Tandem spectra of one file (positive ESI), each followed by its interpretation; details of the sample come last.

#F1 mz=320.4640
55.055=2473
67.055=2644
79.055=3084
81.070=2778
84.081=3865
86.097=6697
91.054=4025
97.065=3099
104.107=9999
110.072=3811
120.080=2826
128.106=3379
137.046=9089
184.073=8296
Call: Low-mass fragments fit 104.107 C5H14NO+, 91.054 C7H7+, 86.097 C5H12N+, 84.081 C5H10N+, 81.070 C6H9+, 79.055 C6H7+, 67.055 C5H7+, 55.055 C4H7+. Retention 3.7 min.

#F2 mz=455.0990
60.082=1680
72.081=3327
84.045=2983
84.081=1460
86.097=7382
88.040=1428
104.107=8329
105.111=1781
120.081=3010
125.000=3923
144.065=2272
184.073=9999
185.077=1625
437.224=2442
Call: Low-mass fragments fit 104.107 C5H14NO+, 88.040 C3H6NO2+, 86.097 C5H12N+, 84.081 C5H10N+, 84.045 C4H6NO+, 72.081 C4H10N+, 60.082 C3H10N+. Retention 3.7 min.

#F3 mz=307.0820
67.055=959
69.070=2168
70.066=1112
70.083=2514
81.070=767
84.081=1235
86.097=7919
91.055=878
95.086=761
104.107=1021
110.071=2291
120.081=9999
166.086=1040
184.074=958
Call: Ion formula probably C16H11N4O3+. The call may need more than this one scan. Retention 3.7 min.

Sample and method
Source: Papio
Instrument: Q Exactive
Study design: Targeted PRM metabolomics of blood from baboons, some infected with Trypanosoma cruzi (Chagas disease), sampled at several time points after infection. Runs include blanks, pooled QCs and a standard mix.
Preparation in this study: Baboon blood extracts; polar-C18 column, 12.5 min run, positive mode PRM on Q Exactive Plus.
Material: blood
Method: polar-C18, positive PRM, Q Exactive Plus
Study: Massive UTEP BB Pos PRM 04192019
MassIVE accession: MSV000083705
